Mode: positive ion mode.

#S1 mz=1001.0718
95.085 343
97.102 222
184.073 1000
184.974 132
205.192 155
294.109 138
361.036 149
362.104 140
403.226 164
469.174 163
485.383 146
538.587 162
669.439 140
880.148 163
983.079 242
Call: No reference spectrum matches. Formula: undetermined. Low-mass fragments fit 97.102 C7H13+, 95.085 C7H11+. RT 4464 s.

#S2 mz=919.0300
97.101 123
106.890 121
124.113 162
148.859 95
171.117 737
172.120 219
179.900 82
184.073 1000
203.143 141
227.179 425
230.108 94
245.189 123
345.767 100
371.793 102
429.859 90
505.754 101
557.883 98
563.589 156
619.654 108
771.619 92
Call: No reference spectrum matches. Formula: undetermined. Low-mass fragments fit 171.117 C13H15+, 124.113 C8H14N+, 97.101 C7H13+. RT 4470 s.

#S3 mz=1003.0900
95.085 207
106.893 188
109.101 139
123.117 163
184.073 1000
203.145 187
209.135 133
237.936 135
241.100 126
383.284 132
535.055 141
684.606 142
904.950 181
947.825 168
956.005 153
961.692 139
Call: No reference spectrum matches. Formula: undetermined. Low-mass fragments fit 123.117 C9H15+, 109.101 C8H13+, 95.085 C7H11+. RT 4471 s.

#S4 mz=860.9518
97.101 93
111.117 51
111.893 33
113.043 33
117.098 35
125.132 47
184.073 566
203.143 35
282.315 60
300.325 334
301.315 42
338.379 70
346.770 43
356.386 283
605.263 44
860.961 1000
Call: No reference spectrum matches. Formula: undetermined. Low-mass fragments fit 125.132 C9H17+, 111.117 C8H15+, 97.101 C7H13+. RT 4474 s.

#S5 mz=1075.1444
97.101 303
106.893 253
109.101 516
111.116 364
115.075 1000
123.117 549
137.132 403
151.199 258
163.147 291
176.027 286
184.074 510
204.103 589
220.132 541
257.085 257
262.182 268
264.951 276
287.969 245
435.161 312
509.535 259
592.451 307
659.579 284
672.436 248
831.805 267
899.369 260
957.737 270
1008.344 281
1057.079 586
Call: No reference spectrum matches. Formula: undetermined. Low-mass fragments fit 137.132 C10H17+, 123.117 C9H15+, 111.116 C8H15+, 109.101 C8H13+, 97.101 C7H13+. RT 4476 s.

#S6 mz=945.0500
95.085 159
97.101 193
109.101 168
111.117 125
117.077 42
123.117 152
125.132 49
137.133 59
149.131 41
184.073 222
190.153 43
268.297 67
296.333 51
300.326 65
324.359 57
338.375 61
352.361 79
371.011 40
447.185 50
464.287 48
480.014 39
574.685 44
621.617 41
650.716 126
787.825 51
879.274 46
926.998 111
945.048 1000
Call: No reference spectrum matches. Formula: undetermined. Low-mass fragments fit 137.133 C10H17+, 125.132 C9H17+, 123.117 C9H15+, 111.117 C8H15+, 109.101 C8H13+, 97.101 C7H13+, 95.085 C7H11+. RT 4478 s.

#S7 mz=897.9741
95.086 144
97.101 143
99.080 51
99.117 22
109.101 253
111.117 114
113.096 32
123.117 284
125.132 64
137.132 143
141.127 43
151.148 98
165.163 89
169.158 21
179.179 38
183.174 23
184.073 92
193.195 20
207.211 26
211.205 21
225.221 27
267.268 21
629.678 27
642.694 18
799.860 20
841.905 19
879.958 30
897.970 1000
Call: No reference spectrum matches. Formula: undetermined. Low-mass fragments fit 165.163 C12H21+, 151.148 C11H19+, 137.132 C10H17+, 125.132 C9H17+, 123.117 C9H15+, 111.117 C8H15+, 109.101 C8H13+, 99.117 C7H15+, 97.101 C7H13+, 95.086 C7H11+. RT 4483 s.

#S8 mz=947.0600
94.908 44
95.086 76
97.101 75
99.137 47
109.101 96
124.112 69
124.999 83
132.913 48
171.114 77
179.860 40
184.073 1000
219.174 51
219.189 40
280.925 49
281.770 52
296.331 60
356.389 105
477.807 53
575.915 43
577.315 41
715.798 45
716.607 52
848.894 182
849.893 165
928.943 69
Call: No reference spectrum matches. Formula: undetermined. Low-mass fragments fit 124.112 C8H14N+, 109.101 C8H13+, 97.101 C7H13+, 95.086 C7H11+. RT 4486 s.

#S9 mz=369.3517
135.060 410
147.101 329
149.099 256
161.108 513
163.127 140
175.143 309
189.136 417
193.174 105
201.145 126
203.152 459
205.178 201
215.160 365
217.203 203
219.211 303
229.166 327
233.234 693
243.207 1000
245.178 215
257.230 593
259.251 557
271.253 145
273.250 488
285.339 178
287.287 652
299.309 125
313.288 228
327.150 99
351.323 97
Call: The ion is C27H45+. This scan alone may not settle the call. Some main peaks are unassigned, so the spectrum may be mixed. RT 4490 s.

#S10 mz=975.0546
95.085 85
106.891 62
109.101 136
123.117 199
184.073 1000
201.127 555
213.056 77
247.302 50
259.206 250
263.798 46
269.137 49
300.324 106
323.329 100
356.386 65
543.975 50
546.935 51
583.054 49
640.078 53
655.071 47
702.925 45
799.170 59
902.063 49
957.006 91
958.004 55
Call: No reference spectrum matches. Formula: undetermined. Low-mass fragments fit 123.117 C9H15+, 109.101 C8H13+, 95.085 C7H11+. RT 4491 s.

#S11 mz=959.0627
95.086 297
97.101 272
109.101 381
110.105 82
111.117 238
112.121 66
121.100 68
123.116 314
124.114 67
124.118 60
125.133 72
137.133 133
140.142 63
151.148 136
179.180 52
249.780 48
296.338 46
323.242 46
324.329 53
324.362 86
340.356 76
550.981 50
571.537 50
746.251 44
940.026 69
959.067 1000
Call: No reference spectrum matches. Formula: undetermined. Low-mass fragments fit 151.148 C11H19+, 140.142 C9H18N+, 137.133 C10H17+, 125.133 C9H17+, 123.116 C9H15+, 111.117 C8H15+, 109.101 C8H13+, 97.101 C7H13+, 95.086 C7H11+. RT 4493 s.

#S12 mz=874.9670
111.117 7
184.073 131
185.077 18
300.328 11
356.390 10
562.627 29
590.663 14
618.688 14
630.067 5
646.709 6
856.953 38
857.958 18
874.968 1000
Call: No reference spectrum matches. Formula: undetermined. Neutral losses: H2O to 856.953. Low-mass fragments fit 111.117 C8H15+. RT 4496 s.

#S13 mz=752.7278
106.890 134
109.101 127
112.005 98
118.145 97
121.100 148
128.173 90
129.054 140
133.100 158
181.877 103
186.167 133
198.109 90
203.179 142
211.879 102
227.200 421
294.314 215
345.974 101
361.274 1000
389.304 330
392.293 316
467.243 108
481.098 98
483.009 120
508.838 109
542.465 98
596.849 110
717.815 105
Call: Ion formula probably C51H94NO2+. RT 4498 s.

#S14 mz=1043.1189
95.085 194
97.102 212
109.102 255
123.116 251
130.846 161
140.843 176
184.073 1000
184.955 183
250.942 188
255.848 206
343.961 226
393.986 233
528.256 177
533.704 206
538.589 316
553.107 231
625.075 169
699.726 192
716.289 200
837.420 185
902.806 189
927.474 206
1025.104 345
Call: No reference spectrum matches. Formula: undetermined. Neutral losses: H2O to 1025.104. Low-mass fragments fit 109.102 C8H13+, 97.102 C7H13+, 95.085 C7H11+. RT 4499 s.

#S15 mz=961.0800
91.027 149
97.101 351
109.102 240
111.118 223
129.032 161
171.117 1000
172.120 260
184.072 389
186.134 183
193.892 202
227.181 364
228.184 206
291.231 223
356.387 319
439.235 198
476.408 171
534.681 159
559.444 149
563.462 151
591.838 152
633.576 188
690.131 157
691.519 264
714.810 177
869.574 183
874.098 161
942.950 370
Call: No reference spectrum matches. Formula: undetermined. Low-mass fragments fit 171.117 C13H15+, 111.118 C8H15+, 109.102 C8H13+, 97.101 C7H13+. RT 4503 s.

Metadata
Species: Homo sapiens
Acquired on: LTQ Orbitrap Velos
Material: primary lung fibroblasts
Time: 48 h
Treatment: mock infection (control)
Method: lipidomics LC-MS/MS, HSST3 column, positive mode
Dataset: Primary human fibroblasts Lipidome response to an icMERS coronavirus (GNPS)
